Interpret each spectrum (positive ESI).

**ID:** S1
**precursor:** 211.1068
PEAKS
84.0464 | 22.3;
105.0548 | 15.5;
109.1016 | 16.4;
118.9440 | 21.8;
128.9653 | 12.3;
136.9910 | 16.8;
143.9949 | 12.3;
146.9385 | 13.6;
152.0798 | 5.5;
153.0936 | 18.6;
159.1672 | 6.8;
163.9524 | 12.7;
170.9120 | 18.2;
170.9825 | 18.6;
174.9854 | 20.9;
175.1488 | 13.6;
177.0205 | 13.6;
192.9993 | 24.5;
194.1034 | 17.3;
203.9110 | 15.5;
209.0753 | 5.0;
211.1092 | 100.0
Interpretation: By mass alone: 109.1016 C8H13+, 105.0548 C4H9O3+. It comes off at 124 s.

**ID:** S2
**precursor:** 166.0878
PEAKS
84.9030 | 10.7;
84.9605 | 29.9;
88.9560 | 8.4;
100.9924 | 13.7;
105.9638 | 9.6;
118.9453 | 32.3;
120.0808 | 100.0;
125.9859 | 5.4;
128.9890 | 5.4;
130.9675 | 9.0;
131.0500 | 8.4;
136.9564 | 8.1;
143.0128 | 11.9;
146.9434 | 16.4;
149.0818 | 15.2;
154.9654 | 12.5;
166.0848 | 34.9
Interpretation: By mass alone: 120.0808 C8H10N+. It comes off at 151 s.

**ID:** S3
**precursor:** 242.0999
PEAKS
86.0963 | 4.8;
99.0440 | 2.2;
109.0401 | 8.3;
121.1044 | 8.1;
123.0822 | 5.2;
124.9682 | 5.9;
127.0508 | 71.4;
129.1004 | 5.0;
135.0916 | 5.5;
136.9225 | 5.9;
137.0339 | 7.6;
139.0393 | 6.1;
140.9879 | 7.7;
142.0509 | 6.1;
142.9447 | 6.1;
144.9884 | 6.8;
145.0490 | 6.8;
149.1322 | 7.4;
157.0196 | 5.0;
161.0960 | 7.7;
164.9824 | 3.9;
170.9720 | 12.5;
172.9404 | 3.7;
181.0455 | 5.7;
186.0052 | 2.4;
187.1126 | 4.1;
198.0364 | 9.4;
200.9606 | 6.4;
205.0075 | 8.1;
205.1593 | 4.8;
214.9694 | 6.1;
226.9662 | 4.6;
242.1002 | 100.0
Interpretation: The ion is C9H17NNaO5+. Another ion of the same compound would help confirm this. It comes off at 134 s.

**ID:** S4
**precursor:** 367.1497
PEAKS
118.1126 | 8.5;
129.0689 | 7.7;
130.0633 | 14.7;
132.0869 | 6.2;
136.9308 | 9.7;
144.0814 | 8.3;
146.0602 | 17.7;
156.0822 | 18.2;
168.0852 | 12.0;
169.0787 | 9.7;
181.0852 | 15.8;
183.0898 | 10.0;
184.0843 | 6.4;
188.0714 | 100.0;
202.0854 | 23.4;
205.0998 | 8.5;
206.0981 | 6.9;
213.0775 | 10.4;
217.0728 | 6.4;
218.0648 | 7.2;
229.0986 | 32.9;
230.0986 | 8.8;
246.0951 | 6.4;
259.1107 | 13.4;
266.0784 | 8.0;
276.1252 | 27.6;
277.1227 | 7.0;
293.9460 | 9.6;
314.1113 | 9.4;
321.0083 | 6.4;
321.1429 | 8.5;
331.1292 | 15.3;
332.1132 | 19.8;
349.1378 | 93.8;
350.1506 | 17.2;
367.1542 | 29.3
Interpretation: Likely 1-beta-D-Glucopyranosyl-L-tryptophan, NC(Cc1cn(C2OC(CO)C(O)C(O)C2O)c2ccccc12)C(=O)O or a close isomer (C17H22N2O7, [M+H]+). It comes off at 179 s.
Candidates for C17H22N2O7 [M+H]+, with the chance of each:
Tryptophan 2-C-mannoside, NC(Cc1c(C2OC(CO)C(O)C(O)C2O)[nH]c2ccccc12)C(=O)O: 30%
1-beta-D-Glucopyranosyl-L-tryptophan, NC(Cc1cn(C2OC(CO)C(O)C(O)C2O)c2ccccc12)C(=O)O: 22%
O=C(O)C1Cc2c([nH]c3ccccc23)C(C(O)C(O)C(O)C(O)CO)N1: 3%
not listed: 45%
Peak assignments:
144.0814 = C10H10N+
146.0602 = C9H8NO+
156.0822 = C11H10N+
183.0898 = C9H13NO3+•
188.0714 = C11H10NO2+
206.0981 = C15H12N+
213.0775 = C10H13O5+
217.0728 = C9H13O6+
229.0986 = C13H13N2O2+
276.1252 = C15H18NO4+
331.1292 = C17H19N2O5+
332.1132 = C17H18NO6+
350.1506 = C17H22N2O6+•
367.1542 = C17H23N2O7+ (precursor)

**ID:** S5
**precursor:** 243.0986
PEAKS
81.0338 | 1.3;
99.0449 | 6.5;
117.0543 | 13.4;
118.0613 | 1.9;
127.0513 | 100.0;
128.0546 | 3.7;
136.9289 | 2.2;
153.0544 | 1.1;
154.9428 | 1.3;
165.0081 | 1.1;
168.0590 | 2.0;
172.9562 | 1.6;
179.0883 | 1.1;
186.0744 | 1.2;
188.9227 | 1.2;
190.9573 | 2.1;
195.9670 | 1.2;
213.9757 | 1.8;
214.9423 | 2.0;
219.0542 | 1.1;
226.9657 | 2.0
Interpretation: By mass alone: 127.0513 C5H7N2O2+, 99.0449 C5H7O2+. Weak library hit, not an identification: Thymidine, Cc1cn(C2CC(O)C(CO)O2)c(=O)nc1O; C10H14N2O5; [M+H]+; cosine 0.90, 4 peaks. It comes off at 131 s.

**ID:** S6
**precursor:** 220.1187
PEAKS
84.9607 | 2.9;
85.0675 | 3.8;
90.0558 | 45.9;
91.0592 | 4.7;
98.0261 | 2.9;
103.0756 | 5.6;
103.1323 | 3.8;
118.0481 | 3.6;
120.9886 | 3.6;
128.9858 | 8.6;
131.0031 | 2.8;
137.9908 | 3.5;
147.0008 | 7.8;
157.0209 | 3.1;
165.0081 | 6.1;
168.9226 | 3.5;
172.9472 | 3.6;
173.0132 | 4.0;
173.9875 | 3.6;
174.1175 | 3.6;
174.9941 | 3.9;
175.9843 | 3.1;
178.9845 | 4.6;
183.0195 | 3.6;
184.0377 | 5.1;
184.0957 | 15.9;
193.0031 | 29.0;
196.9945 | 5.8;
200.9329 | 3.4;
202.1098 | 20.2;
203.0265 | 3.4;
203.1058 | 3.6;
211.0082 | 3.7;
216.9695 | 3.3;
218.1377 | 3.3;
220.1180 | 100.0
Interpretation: The ion is C9H18NO5+. It comes off at 132 s.

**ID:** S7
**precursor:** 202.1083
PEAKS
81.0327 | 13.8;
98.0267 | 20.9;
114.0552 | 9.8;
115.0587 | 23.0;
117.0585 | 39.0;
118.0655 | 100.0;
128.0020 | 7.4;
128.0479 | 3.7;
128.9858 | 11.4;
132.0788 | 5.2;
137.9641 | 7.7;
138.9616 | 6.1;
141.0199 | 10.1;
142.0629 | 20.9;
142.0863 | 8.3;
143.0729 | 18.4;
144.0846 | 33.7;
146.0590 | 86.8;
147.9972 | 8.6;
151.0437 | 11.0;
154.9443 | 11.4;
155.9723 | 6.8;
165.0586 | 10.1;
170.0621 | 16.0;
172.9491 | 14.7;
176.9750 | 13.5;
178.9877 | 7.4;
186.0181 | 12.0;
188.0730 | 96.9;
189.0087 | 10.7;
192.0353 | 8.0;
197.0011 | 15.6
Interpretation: By mass alone: 114.0552 C5H8NO2+. It comes off at 164 s.

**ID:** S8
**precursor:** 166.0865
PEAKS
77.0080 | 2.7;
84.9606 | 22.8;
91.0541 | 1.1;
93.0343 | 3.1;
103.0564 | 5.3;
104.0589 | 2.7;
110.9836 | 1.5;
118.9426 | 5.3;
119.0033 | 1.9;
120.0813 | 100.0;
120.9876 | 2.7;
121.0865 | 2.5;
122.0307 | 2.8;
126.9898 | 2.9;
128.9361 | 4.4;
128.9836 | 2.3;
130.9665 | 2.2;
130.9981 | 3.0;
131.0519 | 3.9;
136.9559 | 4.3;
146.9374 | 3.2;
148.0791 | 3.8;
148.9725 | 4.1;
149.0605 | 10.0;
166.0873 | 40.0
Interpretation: [M+H]+ of C9H11NO2, probably Phenylalanine, NC(Cc1ccccc1)C(=O)O. This scan alone may not settle the call. It comes off at 129 s.
Candidates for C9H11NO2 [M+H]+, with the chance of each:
Phenylalanine, NC(Cc1ccccc1)C(=O)O: 74%
not listed: 26%
Peak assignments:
120.0813 = C8H10N+ phenylalanine immonium
149.0605 = C9H9O2+
166.0873 = C9H12NO2+ (precursor)

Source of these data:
Organism or sample type: Mus musculus
MS platform: maXis 4G
Preparation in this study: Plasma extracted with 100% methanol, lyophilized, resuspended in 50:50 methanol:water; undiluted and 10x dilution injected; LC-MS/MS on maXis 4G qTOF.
Dose: undiluted
Extract: methanol
Material: peripheral blood plasma
Setting: germ-free
Project: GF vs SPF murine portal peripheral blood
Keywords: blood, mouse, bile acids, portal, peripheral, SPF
